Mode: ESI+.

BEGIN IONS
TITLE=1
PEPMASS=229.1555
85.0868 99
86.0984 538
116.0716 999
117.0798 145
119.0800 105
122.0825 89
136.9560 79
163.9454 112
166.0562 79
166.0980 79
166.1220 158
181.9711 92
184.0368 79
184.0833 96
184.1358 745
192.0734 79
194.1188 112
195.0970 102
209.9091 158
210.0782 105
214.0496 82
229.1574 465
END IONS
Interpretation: Ion C11H21N2O3+, likely [M+H]+ of C11H20N2O3; structure open. Observed at 97 s.

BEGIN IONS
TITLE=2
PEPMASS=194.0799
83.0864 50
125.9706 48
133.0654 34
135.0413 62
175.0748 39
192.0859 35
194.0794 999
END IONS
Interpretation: Best ion formula, uncertain: C8H13NNaO3+. Another ion of the same compound would help confirm this. Observed at 134 s.

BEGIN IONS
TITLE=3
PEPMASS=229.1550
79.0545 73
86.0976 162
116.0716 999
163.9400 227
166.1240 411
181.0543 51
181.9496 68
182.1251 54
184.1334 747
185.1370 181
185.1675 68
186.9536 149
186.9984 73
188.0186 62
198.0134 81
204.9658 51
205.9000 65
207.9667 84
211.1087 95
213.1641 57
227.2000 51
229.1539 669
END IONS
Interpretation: Ranked ion formulas (unconfirmed): C11H21N2O3+, score 0.34. Mass differences fit CH3NO to 184.1334. By mass alone: 166.1240 C10H16NO+, 116.0716 C5H10NO2+, 86.0976 C5H12N+, 79.0545 C6H7+. Observed at 98 s.

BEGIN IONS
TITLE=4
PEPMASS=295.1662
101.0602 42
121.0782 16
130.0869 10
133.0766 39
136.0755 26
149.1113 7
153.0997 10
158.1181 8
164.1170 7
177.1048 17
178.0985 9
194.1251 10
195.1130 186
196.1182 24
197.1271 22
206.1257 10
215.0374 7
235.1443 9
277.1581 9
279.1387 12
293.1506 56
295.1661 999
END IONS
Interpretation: Best ion formula, uncertain: C15H23N2O4+. Estimated probability 0.65. Observed at 136 s.

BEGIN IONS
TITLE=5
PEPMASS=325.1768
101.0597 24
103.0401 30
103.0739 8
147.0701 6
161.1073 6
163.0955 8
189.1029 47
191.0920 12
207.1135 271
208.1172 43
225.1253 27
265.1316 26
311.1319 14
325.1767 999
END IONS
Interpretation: Ion C16H25N2O5+, likely [M+H]+ of C16H24N2O5; structure open. A better scan would help confirm this. Estimated probability 0.73. Observed at 132 s.

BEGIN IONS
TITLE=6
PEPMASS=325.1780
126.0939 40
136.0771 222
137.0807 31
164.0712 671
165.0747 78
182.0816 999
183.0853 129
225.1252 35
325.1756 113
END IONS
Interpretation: Best ion formula, uncertain: C16H25N2O5+. A better scan would help confirm this. Estimated probability 0.60. Observed at 120 s.

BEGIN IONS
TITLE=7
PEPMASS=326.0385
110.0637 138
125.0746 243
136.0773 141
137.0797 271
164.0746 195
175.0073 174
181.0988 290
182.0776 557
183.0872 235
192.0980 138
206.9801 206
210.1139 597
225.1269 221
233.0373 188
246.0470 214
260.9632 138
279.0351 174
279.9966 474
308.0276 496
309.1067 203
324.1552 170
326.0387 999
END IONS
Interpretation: Best ion formula, uncertain: C11H12N5O3S2+. A better scan would help confirm this. Observed at 123 s.

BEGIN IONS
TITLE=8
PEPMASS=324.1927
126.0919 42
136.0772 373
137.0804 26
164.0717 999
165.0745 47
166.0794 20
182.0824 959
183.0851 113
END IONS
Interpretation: Best ion formula, uncertain: C16H26N3O4+. Estimated probability 0.76. Observed at 115 s.

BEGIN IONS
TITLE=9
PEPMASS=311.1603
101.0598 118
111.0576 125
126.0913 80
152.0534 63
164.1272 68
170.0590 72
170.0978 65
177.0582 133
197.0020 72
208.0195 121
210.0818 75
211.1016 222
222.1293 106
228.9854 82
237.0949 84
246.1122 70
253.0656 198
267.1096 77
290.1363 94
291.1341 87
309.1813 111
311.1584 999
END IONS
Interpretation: By mass alone: 170.0978 C12H12N+. Observed at 110 s.

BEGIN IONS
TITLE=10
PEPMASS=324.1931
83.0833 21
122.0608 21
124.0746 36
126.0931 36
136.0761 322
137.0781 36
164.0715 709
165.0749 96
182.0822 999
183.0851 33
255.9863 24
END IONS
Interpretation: Best ion formula, uncertain: C16H26N3O4+. Estimated probability 0.76. Observed at 113 s.

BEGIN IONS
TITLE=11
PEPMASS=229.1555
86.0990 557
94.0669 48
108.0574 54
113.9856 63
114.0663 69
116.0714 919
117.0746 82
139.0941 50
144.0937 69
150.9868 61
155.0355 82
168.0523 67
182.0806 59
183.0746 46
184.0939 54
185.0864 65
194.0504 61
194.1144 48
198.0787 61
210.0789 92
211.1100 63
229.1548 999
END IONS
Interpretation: Ion C11H21N2O3+, likely [M+H]+ of C11H20N2O3; structure open. Class: Carboxylic acids and derivatives. Estimated probability 0.90. Observed at 107 s.
Candidates for C11H20N2O3 [M+H]+, with the chance of each: H-Ile-Pro-OH, CCC(C)C(N)C(=O)N1CCCC1C(=O)O, p=0.19; Leucylproline, CC(C)CC(N)C(=O)N1CCCC1C(=O)O, p=0.10; not listed, p=0.71

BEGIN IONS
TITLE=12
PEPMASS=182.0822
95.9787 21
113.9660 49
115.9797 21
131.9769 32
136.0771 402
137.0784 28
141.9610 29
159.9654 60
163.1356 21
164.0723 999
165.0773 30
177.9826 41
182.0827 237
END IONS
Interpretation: Ion C9H12NO3+, likely [M+H]+ of C9H11NO3; structure open. Estimated probability 0.88. Observed at 114 s.

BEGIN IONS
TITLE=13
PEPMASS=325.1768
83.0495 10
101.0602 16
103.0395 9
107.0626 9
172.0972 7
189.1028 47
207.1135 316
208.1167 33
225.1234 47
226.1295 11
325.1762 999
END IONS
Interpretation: Ion C16H25N2O5+, likely [M+H]+ of C16H24N2O5; structure open. A better scan would help confirm this. Estimated probability 0.73. Observed at 133 s.

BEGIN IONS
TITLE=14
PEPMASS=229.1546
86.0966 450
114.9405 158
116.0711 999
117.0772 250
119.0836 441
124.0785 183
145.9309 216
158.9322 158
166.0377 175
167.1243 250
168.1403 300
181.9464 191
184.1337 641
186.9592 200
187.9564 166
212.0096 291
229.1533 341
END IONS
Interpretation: Ion C11H21N2O3+, likely [M+H]+ of C11H20N2O3; structure open. Observed at 94 s.

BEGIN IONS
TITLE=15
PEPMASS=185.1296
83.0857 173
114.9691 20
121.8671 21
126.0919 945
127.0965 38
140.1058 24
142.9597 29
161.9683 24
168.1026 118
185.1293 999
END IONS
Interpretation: Best ion formula, uncertain: C9H17N2O2+. A better scan would help confirm this. Estimated probability 0.88. Observed at 126 s.

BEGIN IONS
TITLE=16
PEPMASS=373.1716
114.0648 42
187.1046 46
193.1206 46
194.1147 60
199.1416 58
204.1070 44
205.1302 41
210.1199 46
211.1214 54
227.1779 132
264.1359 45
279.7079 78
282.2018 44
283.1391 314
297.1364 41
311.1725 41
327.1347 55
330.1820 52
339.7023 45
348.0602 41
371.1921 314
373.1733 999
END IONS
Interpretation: No confident match or formula. Observed at 122 s.

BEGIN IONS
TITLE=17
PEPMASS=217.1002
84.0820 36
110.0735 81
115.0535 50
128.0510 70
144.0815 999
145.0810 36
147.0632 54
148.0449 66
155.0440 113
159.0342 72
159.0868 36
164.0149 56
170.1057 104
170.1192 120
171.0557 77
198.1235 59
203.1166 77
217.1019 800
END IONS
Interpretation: By mass alone: 170.1192 C9H16NO2+, 128.0510 C9H6N+. Observed at 125 s.

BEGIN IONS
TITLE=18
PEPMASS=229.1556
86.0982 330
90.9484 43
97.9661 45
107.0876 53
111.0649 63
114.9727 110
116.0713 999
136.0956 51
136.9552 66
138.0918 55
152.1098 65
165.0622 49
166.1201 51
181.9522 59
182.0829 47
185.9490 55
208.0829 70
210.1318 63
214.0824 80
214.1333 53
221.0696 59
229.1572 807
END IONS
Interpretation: Ion C11H21N2O3+, likely [M+H]+ of C11H20N2O3; structure open. Class: Carboxylic acids and derivatives. Estimated probability 0.89. Observed at 106 s.
Candidates for C11H20N2O3 [M+H]+, with the chance of each: H-Ile-Pro-OH, CCC(C)C(N)C(=O)N1CCCC1C(=O)O, p=0.14; Leucylproline, CC(C)CC(N)C(=O)N1CCCC1C(=O)O, p=0.03; not listed, p=0.83

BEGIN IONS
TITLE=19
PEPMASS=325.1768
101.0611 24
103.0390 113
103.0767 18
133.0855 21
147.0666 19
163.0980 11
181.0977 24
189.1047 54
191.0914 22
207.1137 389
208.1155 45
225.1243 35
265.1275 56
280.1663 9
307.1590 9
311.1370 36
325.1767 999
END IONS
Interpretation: Ion C16H25N2O5+, likely [M+H]+ of C16H24N2O5; structure open. A better scan would help confirm this. Estimated probability 0.73. Observed at 132 s.

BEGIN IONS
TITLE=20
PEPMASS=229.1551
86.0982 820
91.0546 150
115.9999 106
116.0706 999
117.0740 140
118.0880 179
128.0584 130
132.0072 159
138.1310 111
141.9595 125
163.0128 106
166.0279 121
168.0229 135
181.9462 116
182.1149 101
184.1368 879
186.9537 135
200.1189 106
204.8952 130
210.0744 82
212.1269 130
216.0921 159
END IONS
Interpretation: Ion C11H21N2O3+, likely [M+H]+ of C11H20N2O3; structure open. Much of the strong signal is not assigned to this ion. Observed at 96 s.

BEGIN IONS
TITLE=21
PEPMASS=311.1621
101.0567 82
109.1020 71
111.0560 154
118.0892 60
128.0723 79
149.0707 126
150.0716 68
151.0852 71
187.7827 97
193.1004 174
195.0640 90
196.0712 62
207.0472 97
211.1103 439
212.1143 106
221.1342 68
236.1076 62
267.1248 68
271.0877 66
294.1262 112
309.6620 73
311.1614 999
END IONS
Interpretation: By mass alone: 111.0560 C5H7N2O+, 109.1020 C8H13+. Observed at 111 s.

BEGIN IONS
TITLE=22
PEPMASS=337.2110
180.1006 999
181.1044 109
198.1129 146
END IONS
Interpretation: Best ion formula, uncertain: C16H30N2NaO4+. Estimated probability 0.60. Observed at 135 s.

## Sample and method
Sample origin: Homo sapiens
Mass spectrometer: maXis impact HD
Study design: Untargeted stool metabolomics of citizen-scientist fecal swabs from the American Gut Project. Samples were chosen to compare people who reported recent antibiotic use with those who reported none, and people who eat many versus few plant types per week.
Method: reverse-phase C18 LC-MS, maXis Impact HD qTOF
Extract: 90% ethanol-water
Material: stool (fecal swab)
Study: American Gut Phase 1 - Metabolomics
